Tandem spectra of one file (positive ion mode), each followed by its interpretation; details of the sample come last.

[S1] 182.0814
84.9603 (6), 91.0547 (8, C7H7+ benzyl/tropylium), 109.0765 (13), 119.0495 (24, C8H7O+ (loss of CH5NO2)), 123.0444 (38, C7H7O2+ (loss of C2H5NO)), 123.0921 (15), 134.9991 (36), 136.0759 (100, C8H10NO+ tyrosine immonium), 137.1075 (31), 147.0441 (21, C9H7O2+ (loss of H2O + NH3)), 153.0095 (31), 162.9940 (43), 165.0547 (39, C9H9O3+ (loss of NH3)), 182.0792 (7)
Result: Likely Tyrosine, NC(Cc1ccc(O)cc1)C(=O)O (C9H11NO3, [M+H]+). Confidence 0.77. RT 18 s.
Structure candidates for C9H11NO3 [M+H]+, most likely first: Tyrosine, NC(Cc1ccc(O)cc1)C(=O)O 0.77; something else 0.23

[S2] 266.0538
72.0815 (10, C4H10N+), 84.0815 (24, C5H10N+), 84.9605 (9), 122.0717 (100, C6H8N3+), 123.0750 (11), 134.0326 (9), 139.0506 (10, C6H7N2O2+), 144.0480 (23), 150.0069 (23, C4H5KN3O+), 218.9839 (9), 219.9852 (11), 248.1134 (11), 256.0500 (10), 266.0530 (27, C9H13KN3O4+ (precursor))
Result: Tentatively Deoxycytidine, N=c1ccn(C2CC(O)C(CO)O2)c(O)n1 (C9H13N3O4, [M+K]+). A better scan would help confirm this. Confidence 0.55. RT 19 s.
Structure candidates for C9H13N3O4 [M+K]+, most likely first: Deoxycytidine, N=c1ccn(C2CC(O)C(CO)O2)c(O)n1 0.55; something else 0.45

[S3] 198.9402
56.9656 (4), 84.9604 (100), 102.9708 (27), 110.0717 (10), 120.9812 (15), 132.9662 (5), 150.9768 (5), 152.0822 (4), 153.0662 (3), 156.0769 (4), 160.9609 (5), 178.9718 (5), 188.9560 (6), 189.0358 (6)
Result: Reads as inorganic or metal-containing ion. Confidence 0.80. RT 19 s.

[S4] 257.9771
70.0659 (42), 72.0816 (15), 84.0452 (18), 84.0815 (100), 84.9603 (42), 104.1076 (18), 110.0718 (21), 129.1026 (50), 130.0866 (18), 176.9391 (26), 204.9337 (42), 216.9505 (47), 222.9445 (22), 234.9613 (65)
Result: Reads as inorganic or metal-containing ion. A better scan would help confirm this. Confidence 0.78. RT 19 s.

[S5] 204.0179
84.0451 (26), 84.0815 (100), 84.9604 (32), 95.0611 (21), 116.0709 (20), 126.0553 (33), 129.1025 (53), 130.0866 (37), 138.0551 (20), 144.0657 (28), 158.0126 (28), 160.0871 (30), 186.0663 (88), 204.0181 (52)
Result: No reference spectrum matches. No confident formula. Mass differences fit CH2O2 to 158.0126. By mass alone: 95.0611 C5H7N2+, 84.0451 C4H6NO+. Commonly read as 84.0451 (glutamate or glutamine fragment), though other structures fit. RT 19 s.

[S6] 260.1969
72.0817 (9, C4H10N+), 84.0815 (100, C5H10N+), 84.9605 (9), 86.0971 (77, C5H12N+), 129.1025 (80, C6H13N2O+), 130.0496 (10, C5H8NO3+), 130.0865 (58, C6H12NO2+), 147.0766 (14, C5H11N2O3+), 147.1130 (87, C6H15N2O2+), 188.9561 (11), 206.9668 (21), 242.1871 (9, C12H24N3O2+ (loss of H2O)), 243.1709 (8, C12H23N2O3+ (loss of NH3)), 260.1965 (35, C12H26N3O3+ (precursor))
Result: Ion C12H26N3O3+, likely [M+H]+ of C12H25N3O3; structure open. Class: Carboxylic acids and derivatives. Confidence 0.96. RT 20 s.
Structure candidates for C12H25N3O3 [M+H]+, most likely first: isoleucyl-lysine, CCC(C)C(N)C(=O)NC(CCCCN)C(=O)O 0.20; leucyllysine, CC(C)CC(N)C(=O)NC(CCCCN)C(=O)O 0.12; something else 0.68

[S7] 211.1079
84.0814 (7, C5H10N+), 84.9604 (7), 109.0762 (5, C6H9N2+), 122.0839 (8), 123.0920 (6, C7H11N2+ (loss of C3H4O3)), 142.0348 (10), 151.0868 (6, C8H11N2O+ (loss of C2H4O2)), 153.0660 (8, C7H9N2O2+ (loss of C3H6O)), 153.1020 (7, C8H13N2O+ (loss of C2H2O2)), 160.0459 (11), 165.1019 (5, C9H13N2O+ (loss of CH2O2)), 167.1181 (100, C9H15N2O+ (loss of CO2)), 183.0614 (5), 211.1073 (50, C10H15N2O3+ (precursor))
Result: Composition C10H15N2O3+; not identified further. A better scan would help confirm this. Confidence 0.97. RT 20 s.

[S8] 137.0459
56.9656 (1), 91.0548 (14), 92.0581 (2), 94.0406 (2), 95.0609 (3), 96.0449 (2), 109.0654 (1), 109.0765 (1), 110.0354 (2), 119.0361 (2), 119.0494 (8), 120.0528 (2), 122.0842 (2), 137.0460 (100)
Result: Composition C5H5N4O+; not identified further. RT 21 s.

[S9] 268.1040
110.0718 (11, C5H8N3+), 136.0621 (100, C5H6N5+ protonated adenine), 139.0506 (2), 152.0570 (2), 164.0708 (4), 208.0608 (18), 209.0643 (4), 268.1045 (8, C10H14N5O4+ (precursor))
Result: Likely Adenosine, Nc1ncnc2c1ncn2C1OC(CO)C(O)C1O (C10H13N5O4, [M+H]+). Class: Purine nucleosides. Confidence 0.72. RT 22 s.
Structure candidates for C10H13N5O4 [M+H]+, most likely first: Adenosine, Nc1ncnc2c1ncn2C1OC(CO)C(O)C1O 0.72; something else 0.28

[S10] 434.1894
70.0659 (7, C4H8N+), 72.0816 (20, C4H10N+), 112.0401 (5, C5H6NO2+), 112.1126 (5, C7H14N+), 127.0869 (14, C6H11N2O+), 169.0974 (39, C8H13N2O2+), 201.0695 (25), 235.0569 (4, C8H15N2O2S2+), 240.1705 (5, C12H22N3O2+), 306.1300 (6), 323.1575 (11, C12H27N4O2S2+), 392.1809 (5), 416.1780 (7), 434.1894 (100, C17H32N5O4S2+ (precursor))
Result: Ion C17H32N5O4S2+, likely [M+H]+ of C17H31N5O4S2; structure open. Class: Carboxylic acids and derivatives. Confidence 0.87. RT 24 s.

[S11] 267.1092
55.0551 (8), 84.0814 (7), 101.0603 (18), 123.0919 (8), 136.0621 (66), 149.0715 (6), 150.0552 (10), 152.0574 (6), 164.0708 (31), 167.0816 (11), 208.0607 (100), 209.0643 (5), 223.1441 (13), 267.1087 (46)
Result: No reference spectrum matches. No confident formula. By mass alone: 167.0816 C8H11N2O2+, 136.0621 C5H6N5+, 123.0919 C7H11N2+, 101.0603 C5H9O2+, 84.0814 C5H10N+. Commonly read as 136.0621 (protonated adenine), though other structures fit. RT 24 s.

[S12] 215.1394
56.9656 (7), 70.0659 (88, C4H8N+), 72.0816 (70, C4H10N+), 84.0814 (27, C5H10N+), 84.9605 (21), 86.0971 (24, C5H12N+), 116.0710 (100, C5H10NO2+ (loss of C5H9NO)), 126.0919 (10, C7H12NO+ (loss of C3H7NO2)), 129.1028 (7, C6H13N2O+ (loss of C4H6O2)), 152.0708 (12, C8H10NO2+ (loss of C2H9NO)), 176.9386 (12), 187.1444 (8, C9H19N2O2+ (loss of CO)), 197.0929 (5), 215.1393 (30, C10H19N2O3+ (precursor))
Result: Ion C10H19N2O3+, likely [M+H]+ of C10H18N2O3; structure open. A better scan would help confirm this. Confidence 0.88. RT 25 s.
Structure candidates for C10H18N2O3 [M+H]+, most likely first: H-Pro-Val-OH, CC(C)C(NC(=O)C1CCCN1)C(=O)O 0.13; something else 0.87

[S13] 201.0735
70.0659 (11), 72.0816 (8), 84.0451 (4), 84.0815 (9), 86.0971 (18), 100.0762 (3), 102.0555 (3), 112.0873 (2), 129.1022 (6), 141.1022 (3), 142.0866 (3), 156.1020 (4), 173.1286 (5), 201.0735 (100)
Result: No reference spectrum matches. No confident formula. By mass alone: 84.0451 C4H6NO+, 70.0659 C4H8N+. Commonly read as 84.0451 (glutamate or glutamine fragment), 70.0659 (proline immonium), though other structures fit. RT 25 s.

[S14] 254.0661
84.0815 (16), 118.0654 (25, C8H8N+), 120.0811 (24, C8H10N+), 123.0922 (18), 136.0756 (30, C8H10NO+), 161.0711 (23), 162.0549 (13, C9H8NO2+ (loss of C2H4O4)), 165.0546 (20, C9H9O3+ (loss of C2H3NO3)), 182.0816 (34, C9H12NO3+ (loss of C2O3)), 195.1128 (38), 207.0760 (19), 208.0607 (100, C10H10NO4+ (loss of CH2O2)), 209.1284 (20), 254.0654 (95, C11H12NO6+ (precursor))
Result: Ion C11H12NO6+, likely [M+H]+ of C11H11NO6; structure open. Confidence 0.82. RT 25 s.

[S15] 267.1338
55.0551 (20, C4H7+), 83.0499 (8, C5H7O+), 84.0814 (13, C5H10N+), 101.0603 (39, C5H9O2+), 120.0812 (41, C8H10N+), 123.0920 (26, C7H11N2+), 136.0620 (75), 149.0716 (12, C8H9N2O+), 150.0557 (9, C8H8NO2+), 164.0707 (30, C9H10NO2+), 167.0816 (30, C8H11N2O2+), 208.0607 (100, C10H10NO4+ (loss of C3H9N)), 223.1442 (43, C12H19N2O2+ (loss of CO2)), 267.1345 (70, C13H19N2O4+ (precursor))
Result: Ion formula probably C13H19N2O4+. A better scan would help confirm this. Confidence 0.81. RT 26 s.

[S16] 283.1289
70.0659 (10, C4H8N+), 74.0608 (51, C3H8NO+), 84.0815 (11, C5H10N+), 109.0762 (9, C6H9N2+), 110.0718 (10), 123.0921 (23, C7H11N2+), 136.0620 (45), 136.0759 (22, C8H10NO+), 165.0555 (18, C9H9O3+), 182.0814 (36, C9H12NO3+), 237.1230 (18), 239.1398 (17, C12H19N2O3+ (loss of CO2)), 265.1197 (10, C13H17N2O4+ (loss of H2O)), 283.1289 (100, C13H19N2O5+ (precursor))
Result: Likely Thr-Tyr, CC(O)C(N)C(=O)NC(Cc1ccc(O)cc1)C(=O)O or a close isomer (C13H18N2O5, [M+H]+). Class: Carboxylic acids and derivatives. Confidence 0.76. RT 26 s.
Structure candidates for C13H18N2O5 [M+H]+, most likely first: Thr-Tyr, CC(O)C(N)C(=O)NC(Cc1ccc(O)cc1)C(=O)O 0.76; something else 0.24

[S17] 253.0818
84.0815 (34, C5H10N+), 101.0602 (30, C5H9O2+), 118.0653 (33, C8H8N+), 120.0812 (51, C8H10N+), 136.0621 (87), 136.0760 (77, C8H10NO+), 161.0711 (42, C9H9N2O+ (loss of C2H4O4)), 165.0547 (44, C9H9O3+ (loss of C2H4N2O2)), 172.0398 (25, C10H6NO2+ (loss of CH7NO3)), 182.0813 (82, C9H12NO3+ (loss of C2HNO2)), 207.0766 (34, C10H11N2O3+ (loss of CH2O2)), 208.0609 (53, C10H10NO4+ (loss of CH3NO)), 209.1291 (32), 253.0822 (100, C11H13N2O5+ (precursor))
Result: Ion formula probably C11H13N2O5+. Confidence 0.58. RT 26 s.
Structure candidates for C11H12N2O5 [M+H]+, most likely first: NC(=O)C(=O)NC(Cc1ccc(O)cc1)C(=O)O (in silico) 0.12; something else 0.88

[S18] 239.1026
70.0657 (14, C4H8N+), 84.0815 (19, C5H10N+), 101.0603 (16, C5H9O2+), 110.0719 (16), 123.0920 (100, C7H11N2+), 129.1021 (14), 135.0920 (17, C8H11N2+), 136.0759 (89, C8H10NO+), 139.0863 (11, C7H11N2O+), 165.0549 (41, C9H9O3+ (loss of C2H6N2O)), 179.1544 (46), 182.0816 (43, C9H12NO3+ (loss of C2H3NO)), 193.0970 (29, C10H13N2O2+ (loss of CH2O2)), 224.0906 (21)
Result: Likely Gly-Tyr, NCC(=O)NC(Cc1ccc(O)cc1)C(=O)O or a close isomer (C11H14N2O4, [M+H]+). Class: Carboxylic acids and derivatives. Confidence 0.76. RT 26 s.
Structure candidates for C11H14N2O4 [M+H]+, most likely first: Gly-Tyr, NCC(=O)NC(Cc1ccc(O)cc1)C(=O)O 0.76; something else 0.24

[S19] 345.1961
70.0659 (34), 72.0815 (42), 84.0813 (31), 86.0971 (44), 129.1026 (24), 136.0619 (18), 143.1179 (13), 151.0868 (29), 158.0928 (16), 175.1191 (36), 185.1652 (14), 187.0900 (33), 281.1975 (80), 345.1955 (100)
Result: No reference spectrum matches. No confident formula. By mass alone: 158.0928 C6H12N3O2+, 151.0868 C8H11N2O+, 136.0619 C5H6N5+, 129.1026 C6H13N2O+, 86.0971 C5H12N+, 84.0813 C5H10N+, 72.0815 C4H10N+, 70.0659 C4H8N+. Commonly read as 136.0619 (protonated adenine), 86.0971 (leucine or isoleucine immonium), 84.0813 (lysine or pipecolate immonium), though other structures fit. RT 27 s.

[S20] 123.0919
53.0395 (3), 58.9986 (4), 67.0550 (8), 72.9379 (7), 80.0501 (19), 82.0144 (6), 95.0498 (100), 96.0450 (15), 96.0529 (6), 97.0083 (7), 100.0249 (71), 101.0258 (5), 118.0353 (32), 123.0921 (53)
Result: Ion formula probably C7H11N2+. The call may need more than this one scan. Much of the strong signal is not assigned to this ion. RT 27 s.

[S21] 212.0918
55.0551 (18, C4H7+), 70.0659 (25, C4H8N+), 72.0816 (18, C4H10N+), 83.0498 (15, C5H7O+), 84.0814 (28, C5H10N+), 86.0971 (23), 101.0604 (38, C5H9O2+), 110.0718 (16), 112.0399 (45, C5H6NO2+), 120.0812 (20, C8H10N+ (loss of C2H4O4)), 136.0760 (13, C8H10NO+ (loss of C2H4O3)), 167.1183 (44), 189.0073 (19), 212.0912 (100, C10H14NO4+ (precursor))
Result: Ion C10H14NO4+, likely [M+H]+ of C10H13NO4; structure open. A better scan would help confirm this. Confidence 0.77. RT 27 s.

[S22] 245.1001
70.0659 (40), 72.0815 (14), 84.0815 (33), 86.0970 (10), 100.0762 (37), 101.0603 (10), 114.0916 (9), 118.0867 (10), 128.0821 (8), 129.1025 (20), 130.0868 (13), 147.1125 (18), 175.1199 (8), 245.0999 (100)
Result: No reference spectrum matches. No confident formula. By mass alone: 129.1025 C6H13N2O+, 128.0821 C5H10N3O+, 114.0916 C6H12NO+, 101.0603 C5H9O2+, 100.0762 C5H10NO+, 86.0970 C5H12N+, 84.0815 C5H10N+, 72.0815 C4H10N+, 70.0659 C4H8N+. Commonly read as 86.0970 (leucine or isoleucine immonium), 84.0815 (lysine or pipecolate immonium), 70.0659 (proline immonium), though other structures fit. RT 28 s.

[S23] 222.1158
55.0550 (8, C4H7+), 56.0504 (13, C3H6N+), 61.0115 (27, C2H5S+), 70.0659 (19, C4H8N+), 101.0601 (21, C5H9O2+), 105.0374 (42, C4H9OS+), 138.0916 (58, C8H12NO+ (loss of CH8O2S)), 156.1021 (53, C8H14NO2+ (loss of CH6OS)), 163.0618 (38), 163.1231 (37), 181.0719 (8), 204.0779 (10), 204.1046 (15), 222.1154 (100, C9H20NO3S+ (precursor))
Result: Ion C9H20NO3S+, likely [M+H]+ of C9H19NO3S; structure open. A better scan would help confirm this. Confidence 0.91. RT 29 s.

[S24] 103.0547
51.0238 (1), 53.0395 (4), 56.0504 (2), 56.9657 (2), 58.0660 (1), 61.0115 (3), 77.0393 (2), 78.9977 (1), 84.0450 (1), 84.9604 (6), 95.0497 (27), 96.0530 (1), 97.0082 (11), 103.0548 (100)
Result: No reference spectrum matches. No confident formula. By mass alone: 77.0393 C6H5+. RT 29 s.

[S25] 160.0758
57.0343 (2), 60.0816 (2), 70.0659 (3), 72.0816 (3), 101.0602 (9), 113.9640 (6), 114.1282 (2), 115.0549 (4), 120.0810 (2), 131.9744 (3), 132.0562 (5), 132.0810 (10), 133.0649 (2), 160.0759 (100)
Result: Composition C10H10NO+; not identified further. RT 29 s.

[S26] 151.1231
56.0504 (1, C3H6N+ (loss of C6H9N)), 79.0547 (2, C6H7+ (loss of C3H8N2)), 95.0497 (2), 106.0654 (1, C7H8N+ (loss of C2H7N)), 109.0766 (2, C6H9N2+ (loss of C3H6)), 110.0354 (2), 123.0448 (2), 123.0919 (18, C7H11N2+ (loss of C2H4)), 124.0759 (2), 128.0192 (4), 128.0457 (2), 134.0602 (4), 135.0304 (2), 151.1232 (100, C9H15N2+ (precursor))
Result: Ion formula probably C9H15N2+. Confidence 0.50. RT 30 s.

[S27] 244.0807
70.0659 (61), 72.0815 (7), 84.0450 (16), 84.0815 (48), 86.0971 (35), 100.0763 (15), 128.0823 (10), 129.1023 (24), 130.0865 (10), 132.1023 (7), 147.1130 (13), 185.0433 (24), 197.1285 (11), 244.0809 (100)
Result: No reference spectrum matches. Tentative formulas, best first: C10H14NO6+ (score 0.17, explains 66%). By mass alone: 132.1023 C6H14NO2+, 130.0865 C6H12NO2+, 128.0823 C5H10N3O+, 100.0763 C5H10NO+, 86.0971 C5H12N+, 84.0815 C5H10N+, 84.0450 C4H6NO+, 72.0815 C4H10N+, 70.0659 C4H8N+. Commonly read as 86.0971 (leucine or isoleucine immonium), 84.0815 (lysine or pipecolate immonium), 84.0450 (glutamate or glutamine fragment), though other structures fit. RT 30 s.

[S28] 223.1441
55.0551 (37, C4H7+), 56.9658 (2), 59.0500 (7, C3H7O+), 83.0498 (19, C5H7O+), 84.0814 (2), 101.0602 (77, C5H9O2+), 102.0636 (2), 123.0920 (100, C7H11N2+), 124.0956 (4), 165.1024 (10, C9H13N2O+ (loss of C3H6O)), 223.1442 (81, C12H19N2O2+ (precursor))
Result: Ion formula probably C12H19N2O2+. Confidence 0.84. RT 30 s.

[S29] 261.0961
83.0223 (15), 83.0610 (6, C4H7N2+), 84.0450 (10, C4H6NO+), 84.0815 (57, C5H10N+), 86.0971 (73, C5H12N+), 87.1004 (8), 120.0812 (7, C8H10N+), 129.1025 (47, C6H13N2O+), 130.0865 (33, C6H12NO2+), 147.1130 (47), 197.1282 (13), 201.0635 (47, C9H10N2NaO2+ (loss of CH4N2O)), 242.1508 (12), 261.0962 (100, C10H14N4NaO3+ (precursor))
Result: Ion formula probably C10H14N4NaO3+. Another ion of the same compound would help confirm this. Confidence 0.55. RT 30 s.

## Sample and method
Sample origin: Rattus norvegicus
Mass spectrometer: Q Exactive
Preparation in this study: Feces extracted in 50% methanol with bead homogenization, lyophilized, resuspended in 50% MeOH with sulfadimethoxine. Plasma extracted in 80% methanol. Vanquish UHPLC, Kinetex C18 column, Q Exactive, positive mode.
Latitude and longitude as deposited: 42.06 N, 87.67 W
Time: time point 3
Strain: Sprague Dawley
Method: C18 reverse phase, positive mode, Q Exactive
Treatment: control diet
Extract: methanol-water methanol-water (1:1)
Sleep: ad libitum
Material: feces
Dataset: ONR Primary - Stool and Plasma
Tags: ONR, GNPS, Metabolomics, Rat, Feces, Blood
